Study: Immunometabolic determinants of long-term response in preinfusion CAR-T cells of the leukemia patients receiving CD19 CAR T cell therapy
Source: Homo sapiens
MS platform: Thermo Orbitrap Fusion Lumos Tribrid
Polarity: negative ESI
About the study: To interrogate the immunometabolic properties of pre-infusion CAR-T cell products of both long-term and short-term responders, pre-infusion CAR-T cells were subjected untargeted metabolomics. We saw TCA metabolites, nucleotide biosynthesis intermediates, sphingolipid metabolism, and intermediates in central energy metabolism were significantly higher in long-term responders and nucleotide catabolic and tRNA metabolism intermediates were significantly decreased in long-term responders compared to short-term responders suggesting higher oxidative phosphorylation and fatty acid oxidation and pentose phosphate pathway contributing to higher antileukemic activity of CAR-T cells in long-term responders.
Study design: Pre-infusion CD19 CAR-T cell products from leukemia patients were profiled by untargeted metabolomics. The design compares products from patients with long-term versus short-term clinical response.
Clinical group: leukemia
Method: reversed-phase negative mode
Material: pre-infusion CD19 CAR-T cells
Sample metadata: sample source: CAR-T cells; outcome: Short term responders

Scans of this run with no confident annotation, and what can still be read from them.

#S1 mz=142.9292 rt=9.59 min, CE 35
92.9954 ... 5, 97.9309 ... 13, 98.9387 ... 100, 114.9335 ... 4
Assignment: Reads as inorganic or metal-containing ion. Estimated probability 0.80.

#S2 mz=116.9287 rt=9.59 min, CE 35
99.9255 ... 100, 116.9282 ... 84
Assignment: Reads as inorganic or metal-containing ion. This scan alone may not settle the call. Estimated probability 0.78.

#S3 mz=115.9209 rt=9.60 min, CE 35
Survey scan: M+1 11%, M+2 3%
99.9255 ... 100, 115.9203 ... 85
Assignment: Reads as inorganic or metal-containing ion. This scan alone may not settle the call. Estimated probability 0.78.

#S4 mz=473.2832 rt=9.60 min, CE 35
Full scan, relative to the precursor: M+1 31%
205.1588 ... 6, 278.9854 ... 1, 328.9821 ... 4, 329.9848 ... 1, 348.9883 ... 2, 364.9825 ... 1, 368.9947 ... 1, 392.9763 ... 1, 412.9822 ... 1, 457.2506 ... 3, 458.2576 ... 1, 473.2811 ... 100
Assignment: Best ion formula, uncertain: C28H42O4P-. This spectrum alone may not be enough to confirm it. Estimated probability 0.78.
Possible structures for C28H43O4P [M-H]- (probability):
- bis(2,4-ditert-butylphenyl) hydrogen phosphate, CC(C)(C)c1ccc(OP(=O)(O)Oc2ccc(C(C)(C)C)cc2C(C)(C)C)c(C(C)(C)C)c1, p=0.33
- bis(3,5-ditert-butyl-4-hydroxyphenyl)phosphinic acid, CC(C)(C)c1cc(P(=O)(O)c2cc(C(C)(C)C)c(O)c(C(C)(C)C)c2)cc(C(C)(C)C)c1O, p=0.06
- CC(C)(C)CC(C)(C)c1ccc(OP(=O)(O)Oc2ccc(C(C)(C)CC(C)(C)C)cc2)cc1, p=0.05
- something else, p=0.56

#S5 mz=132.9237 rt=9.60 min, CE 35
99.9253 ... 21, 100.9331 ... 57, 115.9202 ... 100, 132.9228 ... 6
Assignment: Reads as inorganic or metal-containing ion. Estimated probability 0.80.

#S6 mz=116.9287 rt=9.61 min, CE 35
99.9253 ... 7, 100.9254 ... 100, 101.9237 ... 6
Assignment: Reads as inorganic or metal-containing ion. Estimated probability 0.80.

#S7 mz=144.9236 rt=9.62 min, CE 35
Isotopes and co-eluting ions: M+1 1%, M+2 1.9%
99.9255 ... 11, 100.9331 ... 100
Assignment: Reads as inorganic or metal-containing ion. Estimated probability 0.80.

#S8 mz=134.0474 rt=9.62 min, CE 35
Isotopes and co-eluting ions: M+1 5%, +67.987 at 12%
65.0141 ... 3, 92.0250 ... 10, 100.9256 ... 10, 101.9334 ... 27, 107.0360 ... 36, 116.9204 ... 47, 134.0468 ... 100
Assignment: Mass differences fit HCN to 107.0360. Peaks explained: 107.0360 C4H3N4-, 92.0250 C4H2N3-, 65.0141 C3HN2-. The ion is C5H4N5-.

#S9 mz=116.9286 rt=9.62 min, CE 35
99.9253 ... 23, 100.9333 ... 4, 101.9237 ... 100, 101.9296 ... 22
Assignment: Reads as inorganic or metal-containing ion. Estimated probability 0.80.

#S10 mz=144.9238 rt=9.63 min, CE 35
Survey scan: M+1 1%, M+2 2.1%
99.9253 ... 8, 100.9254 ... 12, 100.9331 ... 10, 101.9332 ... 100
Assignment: Reads as inorganic or metal-containing ion. Estimated probability 0.80.

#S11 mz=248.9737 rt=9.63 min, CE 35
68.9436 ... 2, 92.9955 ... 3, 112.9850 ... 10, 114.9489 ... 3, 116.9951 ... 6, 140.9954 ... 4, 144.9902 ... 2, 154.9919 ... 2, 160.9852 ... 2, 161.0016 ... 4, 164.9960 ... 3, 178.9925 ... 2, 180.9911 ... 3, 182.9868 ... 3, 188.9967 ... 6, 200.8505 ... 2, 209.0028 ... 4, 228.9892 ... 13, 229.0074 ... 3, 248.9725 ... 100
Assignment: Reads as inorganic or metal-containing ion. This scan alone may not settle the call. Estimated probability 0.78.

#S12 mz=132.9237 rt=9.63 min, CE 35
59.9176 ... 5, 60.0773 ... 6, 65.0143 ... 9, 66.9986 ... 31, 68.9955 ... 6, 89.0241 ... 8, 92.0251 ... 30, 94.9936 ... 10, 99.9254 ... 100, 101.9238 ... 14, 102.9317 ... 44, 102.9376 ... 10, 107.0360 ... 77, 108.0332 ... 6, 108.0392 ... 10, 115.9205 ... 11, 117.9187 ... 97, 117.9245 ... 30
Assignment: Reads as inorganic or metal-containing ion. Estimated probability 0.80.

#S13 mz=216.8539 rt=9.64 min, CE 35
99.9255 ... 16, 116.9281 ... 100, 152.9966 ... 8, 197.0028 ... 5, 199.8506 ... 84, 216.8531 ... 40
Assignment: Reads as inorganic or metal-containing ion. This scan alone may not settle the call. Estimated probability 0.78.

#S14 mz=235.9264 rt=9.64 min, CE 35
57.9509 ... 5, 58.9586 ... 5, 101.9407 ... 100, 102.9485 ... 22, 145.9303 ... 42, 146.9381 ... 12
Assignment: Reads as inorganic or metal-containing ion. Estimated probability 0.80.

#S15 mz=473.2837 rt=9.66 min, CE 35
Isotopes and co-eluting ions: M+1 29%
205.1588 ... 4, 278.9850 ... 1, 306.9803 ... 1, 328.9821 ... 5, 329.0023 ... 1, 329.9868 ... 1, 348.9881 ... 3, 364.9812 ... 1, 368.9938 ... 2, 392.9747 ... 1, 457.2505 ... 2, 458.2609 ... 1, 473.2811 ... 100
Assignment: Best ion formula, uncertain: C28H42O4P-. This spectrum alone may not be enough to confirm it.

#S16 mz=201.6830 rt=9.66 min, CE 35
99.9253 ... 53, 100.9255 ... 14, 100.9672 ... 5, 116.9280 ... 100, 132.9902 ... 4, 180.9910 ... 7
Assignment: Reads as inorganic or metal-containing ion. Estimated probability 0.80. The spectrum may be mixed.

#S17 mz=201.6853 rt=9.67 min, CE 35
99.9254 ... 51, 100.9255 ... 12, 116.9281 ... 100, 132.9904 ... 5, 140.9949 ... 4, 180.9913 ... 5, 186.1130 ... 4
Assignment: Reads as inorganic or metal-containing ion. Estimated probability 0.80. The spectrum may be mixed.

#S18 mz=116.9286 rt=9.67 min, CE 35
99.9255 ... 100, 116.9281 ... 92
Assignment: Reads as inorganic or metal-containing ion. This scan alone may not settle the call. Estimated probability 0.78.

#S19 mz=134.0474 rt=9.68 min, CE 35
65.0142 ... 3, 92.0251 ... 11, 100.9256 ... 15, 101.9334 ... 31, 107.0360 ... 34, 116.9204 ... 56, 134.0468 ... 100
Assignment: Mass differences fit HCN to 107.0360. The ion is C5H4N5-.
